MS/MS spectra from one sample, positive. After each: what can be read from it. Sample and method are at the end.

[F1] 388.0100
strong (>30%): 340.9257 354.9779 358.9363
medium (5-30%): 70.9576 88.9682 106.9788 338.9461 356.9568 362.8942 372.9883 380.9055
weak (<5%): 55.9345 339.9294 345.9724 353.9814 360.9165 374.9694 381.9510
Likely inorganic or metal-containing ion. Retention time: 263 s.

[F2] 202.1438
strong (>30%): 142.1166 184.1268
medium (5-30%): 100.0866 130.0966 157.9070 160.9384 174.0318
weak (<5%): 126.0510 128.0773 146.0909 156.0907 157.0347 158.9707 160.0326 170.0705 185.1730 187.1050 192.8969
Ion formula probably C10H20NO3+. Some main peaks are unassigned, so the spectrum may be mixed. Retention time: 269 s.

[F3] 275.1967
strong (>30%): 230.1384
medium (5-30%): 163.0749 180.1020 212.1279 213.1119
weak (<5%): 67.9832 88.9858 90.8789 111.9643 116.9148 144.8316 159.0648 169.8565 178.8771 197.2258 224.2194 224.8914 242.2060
C13H27N2O4+; most likely C13H26N2O4 as [M+H]+. No structure assigned. Retention time: 271 s.
Peaks:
159.0648 C7H11O4+
180.1020 C10H14NO2+
212.1279 C11H18NO3+
230.1384 C11H20NO4+

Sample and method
Source: Cyanobacteria
Instrument: LTQ Orbitrap Elite
Preparation in this study: LTQ Orbitrap Elite, high-resolution Orbitrap readout; targeted and DDA MS2 and MS3 with HCD and CID fragmentation.
Run type: standard
Material: toronamide
Method: MS2 CID and HCD
Project: Toronamide high-resolution MS2 and MS3
Tags: Toronamide, MS3, Fragmentation Trees
